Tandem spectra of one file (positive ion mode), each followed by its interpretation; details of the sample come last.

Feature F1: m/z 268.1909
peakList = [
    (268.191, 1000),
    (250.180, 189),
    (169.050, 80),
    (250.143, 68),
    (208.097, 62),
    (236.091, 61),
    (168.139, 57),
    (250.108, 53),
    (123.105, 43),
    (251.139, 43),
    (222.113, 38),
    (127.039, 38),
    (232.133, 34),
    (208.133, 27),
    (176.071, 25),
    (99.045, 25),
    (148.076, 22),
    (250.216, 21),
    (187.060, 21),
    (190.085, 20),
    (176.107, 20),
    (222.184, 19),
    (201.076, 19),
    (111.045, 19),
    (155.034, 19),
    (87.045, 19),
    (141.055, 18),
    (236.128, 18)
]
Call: Neutral losses: H2O to 250.180. C15H26NO3+; most likely C15H25NO3 as [M+H]+. No structure assigned. It comes off at 3.5 min.

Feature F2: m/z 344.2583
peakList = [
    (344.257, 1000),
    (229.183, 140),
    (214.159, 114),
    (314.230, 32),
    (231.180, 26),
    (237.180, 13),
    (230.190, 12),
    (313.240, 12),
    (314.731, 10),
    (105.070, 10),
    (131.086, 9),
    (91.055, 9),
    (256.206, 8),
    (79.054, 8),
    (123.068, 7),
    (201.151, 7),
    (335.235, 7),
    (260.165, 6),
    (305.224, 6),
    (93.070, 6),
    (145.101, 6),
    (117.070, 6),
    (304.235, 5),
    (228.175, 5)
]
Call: Fragments with one fitting formula: 131.086 C10H11+, 105.070 C8H9+, 91.055 C7H7+, 79.054 C6H7+. Formula candidates: C22H34NO2+ (64% of fragment height). Top candidate: [M+H]+ of C22H33NO2. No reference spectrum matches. It comes off at 7.5 min.

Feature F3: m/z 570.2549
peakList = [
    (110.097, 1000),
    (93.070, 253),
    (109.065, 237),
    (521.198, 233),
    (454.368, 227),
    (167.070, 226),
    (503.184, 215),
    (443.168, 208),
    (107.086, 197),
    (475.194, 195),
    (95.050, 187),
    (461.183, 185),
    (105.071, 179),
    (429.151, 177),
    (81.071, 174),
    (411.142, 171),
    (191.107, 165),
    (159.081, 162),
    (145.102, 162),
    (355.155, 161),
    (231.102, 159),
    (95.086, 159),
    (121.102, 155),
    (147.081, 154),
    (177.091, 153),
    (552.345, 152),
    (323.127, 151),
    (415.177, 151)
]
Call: Ion formula probably C27H40NO12+. It comes off at 8.5 min.

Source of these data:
Source given for the study: environmental samples
MS platform: Q Exactive
Preparation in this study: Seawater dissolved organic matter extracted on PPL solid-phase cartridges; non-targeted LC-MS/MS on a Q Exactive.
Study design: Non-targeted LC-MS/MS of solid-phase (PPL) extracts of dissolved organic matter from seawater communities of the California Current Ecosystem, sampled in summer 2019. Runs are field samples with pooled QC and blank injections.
Sample: material: seawater dissolved organic matter, PPL extract; setting: California Current Ecosystem, summer 2019; extract: PPL solid-phase extraction
Title: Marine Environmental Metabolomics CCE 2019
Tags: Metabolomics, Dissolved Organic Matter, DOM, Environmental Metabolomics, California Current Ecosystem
